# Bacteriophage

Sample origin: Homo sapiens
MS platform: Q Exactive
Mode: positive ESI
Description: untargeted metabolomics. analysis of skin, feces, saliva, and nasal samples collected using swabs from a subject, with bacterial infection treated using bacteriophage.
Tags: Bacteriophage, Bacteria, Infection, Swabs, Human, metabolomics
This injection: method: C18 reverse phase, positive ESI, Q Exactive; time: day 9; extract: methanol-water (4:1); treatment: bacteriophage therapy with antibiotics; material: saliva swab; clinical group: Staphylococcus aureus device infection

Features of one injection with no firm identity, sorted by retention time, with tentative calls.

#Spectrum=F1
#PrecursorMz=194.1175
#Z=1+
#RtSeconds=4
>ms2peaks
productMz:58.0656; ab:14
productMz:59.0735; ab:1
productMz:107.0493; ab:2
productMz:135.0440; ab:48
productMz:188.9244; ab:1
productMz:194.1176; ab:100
Ion C11H16NO2+, likely [M]+ of C11H16NO2; structure open.
Structure candidates for C11H16NO2 [M]+, most likely first: (4-carboxyphenyl)methyl-trimethylazanium, C[N+](C)(C)Cc1ccc(C(=O)O)cc1, p=0.51 | (3-carboxyphenyl)methyl-trimethylazanium, C[N+](C)(C)Cc1cccc(C(=O)O)c1, p=0.06 | not listed, p=0.43
Annotated peaks: 194.1176 = C11H16NO2+ (precursor) | 135.0440 = C8H7O2+ (C3H9N lost) | 107.0493 = C7H7O+ (C4H9NO lost) | 58.0656 = C3H8N+

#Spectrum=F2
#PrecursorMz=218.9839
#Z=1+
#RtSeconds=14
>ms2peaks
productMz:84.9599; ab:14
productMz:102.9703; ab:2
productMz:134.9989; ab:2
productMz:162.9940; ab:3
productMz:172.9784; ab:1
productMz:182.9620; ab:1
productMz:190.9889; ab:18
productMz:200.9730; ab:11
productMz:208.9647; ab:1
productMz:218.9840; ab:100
Reads as calcium adduct ion (CaC8H5NO4+).

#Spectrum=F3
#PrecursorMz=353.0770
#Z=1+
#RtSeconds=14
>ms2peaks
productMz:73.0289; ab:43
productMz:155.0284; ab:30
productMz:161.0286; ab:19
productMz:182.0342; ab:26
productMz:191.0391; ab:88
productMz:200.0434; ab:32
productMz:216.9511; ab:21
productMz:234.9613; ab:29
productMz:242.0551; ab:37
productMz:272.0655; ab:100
By mass alone: 73.0289 C3H5O2+.

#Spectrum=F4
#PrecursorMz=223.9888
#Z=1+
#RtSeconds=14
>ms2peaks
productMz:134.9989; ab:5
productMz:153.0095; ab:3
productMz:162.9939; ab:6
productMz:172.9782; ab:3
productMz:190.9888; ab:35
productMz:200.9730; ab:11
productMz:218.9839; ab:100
Reads as metal adduct ion.

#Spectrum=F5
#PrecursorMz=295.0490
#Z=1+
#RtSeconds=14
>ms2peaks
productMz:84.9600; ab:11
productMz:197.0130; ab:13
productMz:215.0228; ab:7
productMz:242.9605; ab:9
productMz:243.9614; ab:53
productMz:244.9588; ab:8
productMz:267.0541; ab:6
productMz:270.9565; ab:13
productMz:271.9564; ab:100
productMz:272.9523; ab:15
Reads as inorganic or metal-containing ion.

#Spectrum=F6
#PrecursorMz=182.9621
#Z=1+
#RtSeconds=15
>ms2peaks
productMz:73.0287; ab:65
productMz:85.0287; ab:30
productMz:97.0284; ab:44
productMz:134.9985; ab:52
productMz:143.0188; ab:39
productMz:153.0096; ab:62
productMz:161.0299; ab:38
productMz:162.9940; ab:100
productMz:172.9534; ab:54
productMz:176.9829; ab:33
Unassigned.

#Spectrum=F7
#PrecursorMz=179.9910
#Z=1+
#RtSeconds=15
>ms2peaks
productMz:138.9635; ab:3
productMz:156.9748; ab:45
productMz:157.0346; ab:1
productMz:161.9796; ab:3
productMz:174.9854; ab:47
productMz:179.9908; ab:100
Reads as inorganic or metal-containing ion.

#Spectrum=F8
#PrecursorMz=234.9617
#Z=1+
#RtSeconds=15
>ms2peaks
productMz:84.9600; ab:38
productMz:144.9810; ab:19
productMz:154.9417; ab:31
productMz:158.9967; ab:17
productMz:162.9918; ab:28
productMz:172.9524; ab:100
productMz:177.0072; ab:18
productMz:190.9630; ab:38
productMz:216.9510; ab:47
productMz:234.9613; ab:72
Reads as inorganic or metal-containing ion.

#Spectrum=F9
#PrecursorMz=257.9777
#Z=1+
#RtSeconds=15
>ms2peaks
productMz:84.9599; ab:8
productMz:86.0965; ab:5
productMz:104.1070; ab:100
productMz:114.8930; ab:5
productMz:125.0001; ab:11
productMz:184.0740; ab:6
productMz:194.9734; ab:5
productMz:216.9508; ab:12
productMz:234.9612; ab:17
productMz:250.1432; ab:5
Reads as inorganic or metal-containing ion. This scan alone may not settle the call.

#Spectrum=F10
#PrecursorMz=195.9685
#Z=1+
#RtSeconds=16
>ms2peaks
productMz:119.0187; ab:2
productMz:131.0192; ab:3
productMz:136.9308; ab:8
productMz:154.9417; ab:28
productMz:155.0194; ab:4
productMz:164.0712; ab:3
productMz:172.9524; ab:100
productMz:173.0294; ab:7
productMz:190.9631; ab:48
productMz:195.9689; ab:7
Reads as inorganic or metal-containing ion.

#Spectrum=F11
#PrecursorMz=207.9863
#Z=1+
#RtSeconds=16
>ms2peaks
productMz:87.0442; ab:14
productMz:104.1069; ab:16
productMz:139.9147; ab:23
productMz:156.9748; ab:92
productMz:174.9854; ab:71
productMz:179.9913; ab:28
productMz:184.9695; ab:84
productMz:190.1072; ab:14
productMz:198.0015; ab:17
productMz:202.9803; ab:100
Reads as inorganic or metal-containing ion.

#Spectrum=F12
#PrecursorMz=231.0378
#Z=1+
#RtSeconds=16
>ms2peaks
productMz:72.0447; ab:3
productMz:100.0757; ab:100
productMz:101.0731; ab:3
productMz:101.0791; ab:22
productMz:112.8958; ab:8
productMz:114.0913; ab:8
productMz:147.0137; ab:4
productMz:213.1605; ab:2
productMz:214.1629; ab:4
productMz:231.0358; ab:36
Unassigned.

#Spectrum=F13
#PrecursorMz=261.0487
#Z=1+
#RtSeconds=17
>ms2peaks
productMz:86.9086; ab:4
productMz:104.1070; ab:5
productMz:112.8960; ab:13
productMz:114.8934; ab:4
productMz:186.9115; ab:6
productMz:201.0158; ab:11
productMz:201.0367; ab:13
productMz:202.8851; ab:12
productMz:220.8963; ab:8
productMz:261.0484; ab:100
Reads as inorganic or metal-containing ion.

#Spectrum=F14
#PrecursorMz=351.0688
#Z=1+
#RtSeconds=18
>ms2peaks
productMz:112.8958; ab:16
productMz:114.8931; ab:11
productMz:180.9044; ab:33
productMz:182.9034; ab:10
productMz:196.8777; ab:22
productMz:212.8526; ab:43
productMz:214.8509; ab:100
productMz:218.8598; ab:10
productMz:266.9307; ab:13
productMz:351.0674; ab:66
Reads as inorganic or metal-containing ion.

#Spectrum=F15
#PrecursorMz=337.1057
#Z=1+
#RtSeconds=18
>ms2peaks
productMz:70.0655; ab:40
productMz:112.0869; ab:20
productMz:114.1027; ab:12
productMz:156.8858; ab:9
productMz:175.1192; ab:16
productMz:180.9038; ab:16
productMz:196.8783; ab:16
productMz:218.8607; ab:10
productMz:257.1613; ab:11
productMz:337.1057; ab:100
By mass alone: 114.1027 C5H12N3+, 112.0869 C5H10N3+, 70.0655 C4H8N+. Often a marker: 70.0655 (proline immonium); isomers are possible.
